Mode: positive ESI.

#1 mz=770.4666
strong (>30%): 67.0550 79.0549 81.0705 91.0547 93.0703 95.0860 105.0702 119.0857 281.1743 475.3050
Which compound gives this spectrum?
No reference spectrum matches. Formula: undetermined. Small ions: 119.0857 C9H11+, 105.0702 C8H9+, 95.0860 C7H11+, 93.0703 C7H9+. Energy setting: 27.5.

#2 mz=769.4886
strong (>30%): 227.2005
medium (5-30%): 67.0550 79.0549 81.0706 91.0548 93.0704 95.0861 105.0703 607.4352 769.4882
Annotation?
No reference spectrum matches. Formula: undetermined. Neutral losses: C6H10O5 to 607.4352. Small ions: 105.0703 C8H9+. Energy setting: 27.5.

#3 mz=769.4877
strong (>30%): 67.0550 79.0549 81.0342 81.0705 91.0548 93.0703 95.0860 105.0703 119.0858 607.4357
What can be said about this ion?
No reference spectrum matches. Formula: undetermined. Neutral losses: C6H10O5 to 607.4357. Small ions: 119.0858 C9H11+, 105.0703 C8H9+, 95.0860 C7H11+, 93.0703 C7H9+. Energy setting: 27.5.

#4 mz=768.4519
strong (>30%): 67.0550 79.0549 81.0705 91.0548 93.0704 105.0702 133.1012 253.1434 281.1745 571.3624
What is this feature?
Fragments: 253.1434 C14H21O4+, 93.0704 C7H9+, 91.0548 C7H7+, 81.0705 C6H9+, 79.0549 C6H7+, 67.0550 C5H7+. Best ion formula, uncertain: C40H66NO13+. Estimated probability 0.77. Energy setting: 27.5.

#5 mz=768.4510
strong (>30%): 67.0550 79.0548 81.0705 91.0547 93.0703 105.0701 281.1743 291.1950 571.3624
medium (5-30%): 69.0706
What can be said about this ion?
C40H66NO13+; most likely C40H62O13 as [M+NH4]+. No structure assigned. Estimated probability 0.77. Energy setting: 27.5.

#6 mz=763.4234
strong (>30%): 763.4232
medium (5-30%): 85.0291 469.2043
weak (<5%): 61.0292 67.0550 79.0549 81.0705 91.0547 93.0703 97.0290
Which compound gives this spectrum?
Best ion formula, uncertain: C39H64NaO13+. Estimated probability 0.56. Energy setting: 27.5.

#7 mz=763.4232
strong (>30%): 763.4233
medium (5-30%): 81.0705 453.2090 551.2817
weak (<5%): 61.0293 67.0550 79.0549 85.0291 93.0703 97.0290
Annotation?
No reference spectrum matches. Formula: undetermined. Small ions: 93.0703 C7H9+. Energy setting: 27.5.

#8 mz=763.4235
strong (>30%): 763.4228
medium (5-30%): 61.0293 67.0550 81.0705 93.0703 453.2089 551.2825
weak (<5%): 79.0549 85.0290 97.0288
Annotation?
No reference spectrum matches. Formula: undetermined. Small ions: 97.0288 C5H5O2+, 93.0703 C7H9+. Energy setting: 27.5.

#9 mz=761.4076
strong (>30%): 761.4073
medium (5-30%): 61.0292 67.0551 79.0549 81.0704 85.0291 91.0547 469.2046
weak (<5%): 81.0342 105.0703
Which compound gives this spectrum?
Best ion formula, uncertain: C39H62NaO13+. Estimated probability 0.56. Energy setting: 27.5.

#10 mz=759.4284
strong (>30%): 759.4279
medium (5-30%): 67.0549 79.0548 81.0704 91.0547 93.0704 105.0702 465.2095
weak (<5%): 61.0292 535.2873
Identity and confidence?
Assigned ions: 465.2095 C22H34NaO9+, 93.0704 C7H9+. C40H64NaO12+; most likely C40H64O12 as [M+Na]+. No structure assigned. Estimated probability 0.75. Energy setting: 27.5.
Chance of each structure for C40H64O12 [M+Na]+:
  Nonactin, CC1CC2CCC(O2)C(C)C(=O)OC(C)CC2CCC(O2)C(C)C(=O)OC(C)CC2CCC(O2)C(C)C(=O)OC(C)CC2CCC(O2)C(C)C(=O)O1, p=10%
  none of these, p=90%

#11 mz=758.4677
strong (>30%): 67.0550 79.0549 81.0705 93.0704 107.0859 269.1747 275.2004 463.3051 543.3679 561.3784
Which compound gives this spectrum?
Best ion formula, uncertain: C39H68NO13+. Estimated probability 0.59. Energy setting: 27.5.

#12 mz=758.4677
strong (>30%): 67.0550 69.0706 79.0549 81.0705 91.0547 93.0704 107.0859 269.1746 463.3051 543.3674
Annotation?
Best ion formula, uncertain: C39H68NO13+. Estimated probability 0.59. Energy setting: 27.5.

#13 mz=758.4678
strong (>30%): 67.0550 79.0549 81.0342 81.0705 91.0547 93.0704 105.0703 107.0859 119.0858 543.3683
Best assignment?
C39H68NO13+; most likely C39H64O13 as [M+NH4]+. No structure assigned. Estimated probability 0.81. Energy setting: 27.5.

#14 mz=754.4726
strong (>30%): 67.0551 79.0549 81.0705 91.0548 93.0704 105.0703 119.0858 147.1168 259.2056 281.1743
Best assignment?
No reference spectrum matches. Formula: undetermined. Small ions: 147.1168 C11H15+, 119.0858 C9H11+, 105.0703 C8H9+, 93.0704 C7H9+. Energy setting: 27.5.

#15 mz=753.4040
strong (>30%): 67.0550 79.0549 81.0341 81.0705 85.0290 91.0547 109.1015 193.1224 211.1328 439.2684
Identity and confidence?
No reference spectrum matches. Formula: undetermined. Small ions: 109.1015 C8H13+. Energy setting: 27.5.

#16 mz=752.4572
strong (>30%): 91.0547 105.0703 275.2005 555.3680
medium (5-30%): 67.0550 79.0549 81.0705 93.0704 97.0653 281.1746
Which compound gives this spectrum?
Best ion formula, uncertain: C40H66NO12+. Estimated probability 0.58. Energy setting: 27.5.

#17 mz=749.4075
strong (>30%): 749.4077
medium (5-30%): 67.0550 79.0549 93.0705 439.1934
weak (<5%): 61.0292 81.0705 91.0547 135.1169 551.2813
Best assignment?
Best ion formula, uncertain: C38H62NaO13+. Estimated probability 0.63. Energy setting: 27.5.

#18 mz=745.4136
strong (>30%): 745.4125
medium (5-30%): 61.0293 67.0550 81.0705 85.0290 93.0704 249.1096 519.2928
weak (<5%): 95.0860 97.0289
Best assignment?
C39H62NaO12+; most likely C39H62O12 as [M+Na]+. No structure assigned. Estimated probability 0.78. Energy setting: 27.5.

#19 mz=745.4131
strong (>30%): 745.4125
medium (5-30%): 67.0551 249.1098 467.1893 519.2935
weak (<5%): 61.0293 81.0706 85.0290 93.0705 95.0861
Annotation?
C39H62NaO12+; most likely C39H62O12 as [M+Na]+. No structure assigned. Estimated probability 0.78. Energy setting: 27.5.

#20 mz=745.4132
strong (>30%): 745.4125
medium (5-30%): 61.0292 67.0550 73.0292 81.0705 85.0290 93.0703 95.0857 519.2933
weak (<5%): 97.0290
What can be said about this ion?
C39H62NaO12+; most likely C39H62O12 as [M+Na]+. No structure assigned. Estimated probability 0.76. Energy setting: 27.5.

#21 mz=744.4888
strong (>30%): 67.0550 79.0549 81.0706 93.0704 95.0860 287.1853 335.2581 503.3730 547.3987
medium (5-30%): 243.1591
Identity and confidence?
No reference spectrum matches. Formula: undetermined. Energy setting: 27.5.

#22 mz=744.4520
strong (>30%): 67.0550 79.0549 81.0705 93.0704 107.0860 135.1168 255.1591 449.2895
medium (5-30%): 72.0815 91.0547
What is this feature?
Best ion formula, uncertain: C38H66NO13+. Estimated probability 0.56. Energy setting: 27.5.

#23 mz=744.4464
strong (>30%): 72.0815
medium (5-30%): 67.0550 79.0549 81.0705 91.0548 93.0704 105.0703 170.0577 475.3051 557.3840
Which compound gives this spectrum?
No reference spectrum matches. Formula: undetermined. Small ions: 105.0703 C8H9+. Energy setting: 27.5.

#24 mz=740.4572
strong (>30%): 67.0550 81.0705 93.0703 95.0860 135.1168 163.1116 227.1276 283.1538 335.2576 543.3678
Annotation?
Main product ions: 543.3678 C33H51O6+, 335.2576 C21H35O3+, 283.1538 C15H23O5+, 227.1276 C12H19O4+, 95.0860 C7H11+, 93.0703 C7H9+. Best ion formula, uncertain: C39H66NO12+. Estimated probability 0.64. Energy setting: 27.5.

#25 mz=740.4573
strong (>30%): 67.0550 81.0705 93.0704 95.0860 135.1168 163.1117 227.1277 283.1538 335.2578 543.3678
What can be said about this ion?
Best ion formula, uncertain: C39H66NO12+. Estimated probability 0.64. Energy setting: 27.5.

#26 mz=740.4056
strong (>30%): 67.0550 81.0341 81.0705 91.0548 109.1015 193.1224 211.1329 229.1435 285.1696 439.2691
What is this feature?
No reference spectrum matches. Formula: undetermined. Small ions: 109.1015 C8H13+. Energy setting: 27.5.

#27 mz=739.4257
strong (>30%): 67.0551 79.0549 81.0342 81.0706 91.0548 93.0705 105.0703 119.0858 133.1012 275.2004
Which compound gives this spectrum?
Peaks explained: 81.0706 C6H9+, 81.0342 C5H5O+, 67.0551 C5H7+. Best ion formula, uncertain: C39H63O13+. Estimated probability 0.55. Energy setting: 27.5.

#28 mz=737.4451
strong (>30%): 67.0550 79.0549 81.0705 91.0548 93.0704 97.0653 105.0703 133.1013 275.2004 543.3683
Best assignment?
Fragments: 275.2004 C18H27O2+, 105.0703 C8H9+, 81.0705 C6H9+, 67.0550 C5H7+. C40H65O12+; most likely C40H64O12 as [M+H]+. No structure assigned. Estimated probability 0.77. Energy setting: 27.5.

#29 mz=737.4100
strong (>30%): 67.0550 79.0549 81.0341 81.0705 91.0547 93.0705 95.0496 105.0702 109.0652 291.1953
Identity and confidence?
Main product ions: 291.1953 C18H27O3+, 95.0496 C6H7O+, 91.0547 C7H7+, 81.0705 C6H9+, 81.0341 C5H5O+, 67.0550 C5H7+. Best ion formula, uncertain: C39H61O13+. Estimated probability 0.89. Energy setting: 27.5.

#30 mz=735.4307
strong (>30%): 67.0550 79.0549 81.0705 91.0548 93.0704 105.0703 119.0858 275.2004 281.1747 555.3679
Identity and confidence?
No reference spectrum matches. Formula: undetermined. Neutral losses: C6H12O6 to 555.3679. Small ions: 119.0858 C9H11+, 105.0703 C8H9+. Energy setting: 27.5.

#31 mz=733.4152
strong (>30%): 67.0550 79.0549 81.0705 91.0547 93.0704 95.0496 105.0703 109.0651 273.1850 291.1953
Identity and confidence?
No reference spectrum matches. Formula: undetermined. Small ions: 109.0651 C7H9O+, 105.0703 C8H9+, 95.0496 C6H7O+. Energy setting: 27.5.

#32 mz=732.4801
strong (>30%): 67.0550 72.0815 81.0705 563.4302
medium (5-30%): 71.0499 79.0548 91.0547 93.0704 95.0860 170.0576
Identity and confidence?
Peaks explained: 563.4302 C34H59O6+, 170.0576 C4H13NO4P+, 81.0705 C6H9+, 72.0815 C4H10N+, 71.0499 C4H7O+, 67.0550 C5H7+. C38H71NO10P+; most likely C38H70NO10P as [M+H]+. No structure assigned. Estimated probability 0.77. Energy setting: 27.5.

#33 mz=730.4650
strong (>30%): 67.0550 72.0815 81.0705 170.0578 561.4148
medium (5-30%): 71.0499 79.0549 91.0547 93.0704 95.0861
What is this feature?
A weak lead: PC 30:4;O2, C38H69NO10P, [M]+. This spectrum alone may not be enough to confirm it. Estimated probability 0.55. Energy setting: 27.5.

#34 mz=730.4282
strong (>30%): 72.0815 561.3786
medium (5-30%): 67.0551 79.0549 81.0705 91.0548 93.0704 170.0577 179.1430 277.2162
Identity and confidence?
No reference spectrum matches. Formula: undetermined. Energy setting: 27.5.

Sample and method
Source given for the study: Cheniella glauca
Acquired on: Q Exactive
Data set: Reference metabolome of Cheniella glauca, several tissues, redundant spectra removed
